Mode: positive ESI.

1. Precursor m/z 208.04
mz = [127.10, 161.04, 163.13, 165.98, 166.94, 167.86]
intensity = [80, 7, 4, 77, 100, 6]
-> Likely inorganic or metal-containing ion. (p = 0.80). Retention time: 1479 s.

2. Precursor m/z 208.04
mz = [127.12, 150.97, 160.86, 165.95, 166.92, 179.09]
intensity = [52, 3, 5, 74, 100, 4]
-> Likely inorganic or metal-containing ion. A better scan would help confirm this. (p = 0.78). Retention time: 1474 s.

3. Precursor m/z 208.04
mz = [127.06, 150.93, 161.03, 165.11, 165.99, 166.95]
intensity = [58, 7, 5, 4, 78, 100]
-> Likely inorganic or metal-containing ion. A better scan would help confirm this. (p = 0.76). Retention time: 1477 s.

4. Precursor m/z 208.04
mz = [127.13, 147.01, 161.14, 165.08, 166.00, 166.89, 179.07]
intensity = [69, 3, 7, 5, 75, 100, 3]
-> Likely inorganic or metal-containing ion. A better scan would help confirm this. (p = 0.78). Retention time: 1478 s.

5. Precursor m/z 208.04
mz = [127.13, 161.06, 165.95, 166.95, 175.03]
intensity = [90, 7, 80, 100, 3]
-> Likely inorganic or metal-containing ion. A better scan would help confirm this. (p = 0.70). Retention time: 1480 s.

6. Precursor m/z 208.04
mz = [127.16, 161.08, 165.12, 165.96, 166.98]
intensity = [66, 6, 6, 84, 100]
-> Likely inorganic or metal-containing ion. A better scan would help confirm this. (p = 0.78). Retention time: 1473 s.

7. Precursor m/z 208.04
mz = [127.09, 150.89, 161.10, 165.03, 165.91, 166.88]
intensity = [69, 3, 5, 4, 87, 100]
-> Likely inorganic or metal-containing ion. A better scan would help confirm this. (p = 0.78). Retention time: 1472 s.

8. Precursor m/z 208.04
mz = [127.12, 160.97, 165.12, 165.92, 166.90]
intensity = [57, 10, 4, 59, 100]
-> Likely inorganic or metal-containing ion. A better scan would help confirm this. (p = 0.78). Retention time: 1476 s.

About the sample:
Organism or sample type: Thalassiosira pseudonana
Acquired on: Thermo Scientific LTQ FT Ultra
Preparation in this study: Extracts reconstituted in 90:10 water:acetonitrile; reverse-phase Synergi Fusion-RP column; LTQ FT Ultra, ESI positive, m/z 100-1000.
Run details: extract: 90:10 water:acetonitrile; method: reverse phase LC, LTQ FT Ultra, ESI positive
Title: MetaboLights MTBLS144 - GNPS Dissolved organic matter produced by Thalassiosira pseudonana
